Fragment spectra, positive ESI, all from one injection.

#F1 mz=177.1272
0-10%: m/z 119.0855 [C9H11+ (loss of C3H6O)], 149.0964 [C10H13O+ (loss of C2H4)], 121.1011 [C9H13+ (loss of C3H4O)], 88.0217, 99.9529, 120.0745, 107.0855 [C8H11+ (loss of C4H6O)], 109.0648 [C7H9O+ (loss of C5H8)], 132.9226, 105.0697 [C8H9+ (loss of C4H8O)]
10-30%: m/z 159.1170 [C12H15+ (loss of H2O)], 149.0231, 131.0846, 117.0694 [C9H9+ (loss of C3H8O)]
30-70%: m/z 59.0498 [C3H7O+ (loss of C9H10)]
70-100%: m/z 177.1273 [C12H17O+ (precursor)]
Result: Ion C12H17O+, likely [M+H]+ of C12H16O; structure open. RT 0.1 min.

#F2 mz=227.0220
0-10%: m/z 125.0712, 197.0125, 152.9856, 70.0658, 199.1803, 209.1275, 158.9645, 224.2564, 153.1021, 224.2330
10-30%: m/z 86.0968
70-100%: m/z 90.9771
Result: No confident formula. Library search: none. RT 0.2 min.

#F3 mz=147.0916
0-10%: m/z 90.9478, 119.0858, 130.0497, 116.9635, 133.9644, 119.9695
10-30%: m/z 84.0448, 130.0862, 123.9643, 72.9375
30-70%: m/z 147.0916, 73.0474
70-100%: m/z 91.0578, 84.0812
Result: Tentative composition C9H11N2+. The call may need more than this one scan. Much of the strong signal is not assigned to this ion. RT 0.3 min.

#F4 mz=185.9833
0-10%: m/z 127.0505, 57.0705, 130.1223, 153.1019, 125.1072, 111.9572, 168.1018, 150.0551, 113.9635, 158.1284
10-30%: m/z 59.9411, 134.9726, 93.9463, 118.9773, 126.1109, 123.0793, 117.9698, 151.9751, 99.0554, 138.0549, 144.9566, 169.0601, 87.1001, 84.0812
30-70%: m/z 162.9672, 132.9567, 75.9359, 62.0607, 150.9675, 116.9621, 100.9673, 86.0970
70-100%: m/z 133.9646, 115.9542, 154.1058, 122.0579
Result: Reads as inorganic or metal-containing ion. This scan alone may not settle the call. RT 0.3 min.

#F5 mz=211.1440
0-10%: m/z 138.1277 [C9H16N+ (loss of C2H3NO2)], 114.0914 [C6H12NO+ (loss of C5H7NO)], 140.0705 [C7H10NO2+ (loss of C4H9N)], 155.1543 [C9H19N2+ (loss of C2O2)], 151.0864 [C8H11N2O+ (loss of C3H8O)], 154.0737, 194.1174, 127.0867, 72.0449, 166.1220, 169.0973, 193.0970, 86.0605, 150.0552, 124.0758, 167.1546, 69.0705, 139.0977, 60.0450, 183.1131
10-30%: m/z 183.1491 [C10H19N2O+ (loss of CO)], 98.0603 [C5H8NO+ (loss of C6H11NO)], 134.0600 [C8H8NO+ (loss of C3H11NO)]
30-70%: m/z 70.0657 [C4H8N+ (loss of C7H11NO2)], 86.0968 [C5H12N+ (loss of C6H7NO2)]
70-100%: m/z 211.1436 [C11H19N2O2+ (precursor)], 152.0705 [C8H10NO2+ (loss of C3H9N)]
Result: Tentatively Cyclo(proline-leucine), CC(C)CC1NC(=O)C2CCCN2C1=O or a related isomer (C11H18N2O2, [M+H]+). Likely class: Carboxylic acids and derivatives. RT 0.3 min.
Structure candidates for C11H18N2O2 [M+H]+, most likely first: Cyclo(proline-leucine), CC(C)CC1NC(=O)C2CCCN2C1=O (0.36); something else (0.64)

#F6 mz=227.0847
0-10%: m/z 154.1588, 199.0892 [C9H15N2OS+ (loss of CO)], 114.0912 [C6H12NO+ (loss of C4H3NOS)], 182.1542, 136.0752 [C8H10NO+ (loss of C2H5NOS)], 182.0629 [C9H12NOS+ (loss of CH3NO)], 199.1798, 209.1288, 180.0890, 167.1166, 115.0215, 181.0986, 179.0809, 224.8685, 84.9601, 84.0813, 179.1173, 151.0874, 210.1310, 167.0700, 85.0112, 86.0606, 141.0296, 75.0270, 72.0449
10-30%: m/z 70.0657 [C4H8N+ (loss of C6H7NO2S)], 227.0835 [C10H15N2O2S+ (precursor)], 153.0657 [C7H9N2O2+ (loss of C3H6S)]
30-70%: m/z 86.0969 [C5H12N+ (loss of C5H3NO2S)]
70-100%: m/z 125.0710 [C6H9N2O+ (loss of C4H6OS)]
Result: Tentative composition C10H15N2O2S+. RT 0.3 min.

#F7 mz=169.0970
0-10%: m/z 72.0449 [C3H6NO+ (loss of C5H7NO)], 141.1021 [C7H13N2O+ (loss of CO)], 96.0811, 137.0346, 152.0704, 113.1073, 151.0860, 124.0757, 125.1074, 127.0502, 99.0554
10-30%: m/z 98.0603 [C5H8NO+ (loss of C3H5NO)]
70-100%: m/z 169.0969 [C8H13N2O2+ (precursor)], 70.0657 [C4H8N+ pyrrolinium (proline/pyrrolidine immonium)]
Result: Likely Cyclo(-Ala-Pro), CC1N=C(O)C2CCCN2C1=O (C8H12N2O2, [M+H]+). Likely class: Carboxylic acids and derivatives. RT 0.3 min.
Structure candidates for C8H12N2O2 [M+H]+, most likely first: Cyclo(-Ala-Pro), CC1N=C(O)C2CCCN2C1=O (0.71); something else (0.29)

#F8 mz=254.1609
0-10%: m/z 125.0710 [C6H9N2O+ (loss of C5H11N3O)], 208.0825, 70.0656 [C4H8N+ (loss of C7H12N4O2)], 55.9349, 112.0505, 195.1335, 237.1329, 166.1345, 195.0917, 98.0606, 229.0280, 142.0583, 123.8808, 182.0670, 100.8525
10-30%: m/z 194.1284 [C10H16N3O+ (loss of CH4N2O)], 167.1183 [C9H15N2O+ (loss of C2H5N3O)]
30-70%: m/z 254.1608 [C11H20N5O2+ (precursor)]
70-100%: m/z 195.1127 [C10H15N2O2+ (loss of CH5N3)]
Result: Tentatively Verpacamide A, NC(N)=NCCCC1NC(=O)C2CCCN2C1=O or a related isomer (C11H19N5O2, [M+H]+). RT 0.3 min.
Structure candidates for C11H19N5O2 [M+H]+, most likely first: Verpacamide A, NC(N)=NCCCC1NC(=O)C2CCCN2C1=O (0.59); something else (0.41)

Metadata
Sample origin: Streptomyces sp.
Instrument: Q Exactive HF
Study: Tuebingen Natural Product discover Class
